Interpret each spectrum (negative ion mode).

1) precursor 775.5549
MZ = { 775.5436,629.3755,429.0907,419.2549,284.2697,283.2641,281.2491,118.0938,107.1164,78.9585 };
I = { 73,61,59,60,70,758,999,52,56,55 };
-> Tentative composition C42H80O10P-.
Annotated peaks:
  m/z 78.9585 O3P-
  m/z 281.2491 C18H33O2-
  m/z 283.2641 C18H35O2-
  m/z 775.5436 C42H80O10P- (precursor)

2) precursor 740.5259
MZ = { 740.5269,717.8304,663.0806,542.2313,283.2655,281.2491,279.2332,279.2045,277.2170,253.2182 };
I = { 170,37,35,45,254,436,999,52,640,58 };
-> A weak lead: PE 36:3, C41H76NO8P, [M-H]-.
Annotated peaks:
  m/z 253.2182 C16H29O2-
  m/z 277.2170 C18H29O2-
  m/z 279.2332 C18H31O2-
  m/z 281.2491 C18H33O2-
  m/z 283.2655 C18H35O2-
  m/z 740.5269 C41H75NO8P- (precursor)

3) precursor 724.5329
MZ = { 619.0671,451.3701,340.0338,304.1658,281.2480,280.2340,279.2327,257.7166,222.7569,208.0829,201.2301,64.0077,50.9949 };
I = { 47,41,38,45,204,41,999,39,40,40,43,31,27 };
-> Likely formula C41H76NO7P ([M-H]-, ion C41H75NO7P-). Likely class: Glycerophospholipids.
Annotated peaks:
  m/z 279.2327 C18H31O2-
  m/z 281.2480 C18H33O2-

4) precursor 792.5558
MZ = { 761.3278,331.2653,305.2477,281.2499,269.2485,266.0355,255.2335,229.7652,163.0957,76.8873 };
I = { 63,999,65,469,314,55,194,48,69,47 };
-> Tentatively CCCCCCCCC=CCCCCCCCC(=O)OCC(COP(=O)(O)OCCN(C)C)OC(=O)CCCCCCCC=CCCCCCCCC or a related isomer (C43H82NO8P, [M+Na-2H]-). Another ion of the same compound would help confirm this.
Annotated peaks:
  m/z 255.2335 C16H31O2-
  m/z 269.2485 C17H33O2-
  m/z 281.2499 C18H33O2-
  m/z 305.2477 C18H34NaO2-
  m/z 331.2653 C22H35O2-

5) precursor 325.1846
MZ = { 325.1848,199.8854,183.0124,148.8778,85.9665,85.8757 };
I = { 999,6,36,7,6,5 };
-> Candidate ion formulas, none certain: C18H29O3S- (score 0.09, explains 38%).

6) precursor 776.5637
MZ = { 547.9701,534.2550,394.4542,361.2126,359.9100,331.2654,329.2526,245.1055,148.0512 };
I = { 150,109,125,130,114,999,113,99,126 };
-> Likely formula C45H80NO7P ([M-H]-, ion C45H79NO7P-).
Annotated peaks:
  m/z 331.2654 C22H35O2-

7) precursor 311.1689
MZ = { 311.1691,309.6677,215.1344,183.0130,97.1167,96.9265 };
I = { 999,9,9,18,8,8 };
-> Tentative composition C17H27O3S-. A better scan would help confirm this.

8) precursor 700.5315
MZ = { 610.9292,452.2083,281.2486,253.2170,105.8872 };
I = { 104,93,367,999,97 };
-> Likely formula C39H76NO7P ([M-H]-, ion C39H75NO7P-). Likely class: Glycerophospholipids.
Annotated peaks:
  m/z 253.2170 C16H29O2-
  m/z 281.2486 C18H33O2-

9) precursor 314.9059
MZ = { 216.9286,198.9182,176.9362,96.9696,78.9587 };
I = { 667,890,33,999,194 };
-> Reads as inorganic or metal-containing ion.

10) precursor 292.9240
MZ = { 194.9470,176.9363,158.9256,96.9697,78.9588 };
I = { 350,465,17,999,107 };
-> Reads as inorganic or metal-containing ion.

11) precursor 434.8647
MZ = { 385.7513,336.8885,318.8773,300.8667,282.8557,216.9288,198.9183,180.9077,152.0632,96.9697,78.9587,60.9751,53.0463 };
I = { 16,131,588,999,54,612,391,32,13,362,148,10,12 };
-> Reads as inorganic or metal-containing ion.

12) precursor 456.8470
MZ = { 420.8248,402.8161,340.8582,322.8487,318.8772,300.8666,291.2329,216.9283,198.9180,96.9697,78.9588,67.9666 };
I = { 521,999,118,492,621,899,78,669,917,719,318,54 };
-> Reads as inorganic or metal-containing ion.

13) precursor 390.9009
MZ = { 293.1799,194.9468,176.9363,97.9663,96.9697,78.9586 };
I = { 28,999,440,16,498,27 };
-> Reads as inorganic or metal-containing ion.

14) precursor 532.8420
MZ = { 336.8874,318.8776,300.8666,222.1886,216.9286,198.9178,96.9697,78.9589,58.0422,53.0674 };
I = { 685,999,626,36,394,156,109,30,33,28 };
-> Reads as inorganic or metal-containing ion.

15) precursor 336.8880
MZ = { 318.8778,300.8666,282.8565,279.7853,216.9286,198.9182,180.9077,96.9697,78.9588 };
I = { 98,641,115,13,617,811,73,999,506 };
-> Reads as inorganic or metal-containing ion.

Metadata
Organism or sample type: Homo sapiens
Acquired on: Thermo Q Exactive Orbitrap
Sample: extract: butanol-methanol (1:1); method: negative polarity, reversed-phase C18; material: LNCaP AI cells; strain: LNCaP AI; chromatography: Reversed phase; Acquity CSH C18 (100 x 2.1mm, 1.7um)
Project: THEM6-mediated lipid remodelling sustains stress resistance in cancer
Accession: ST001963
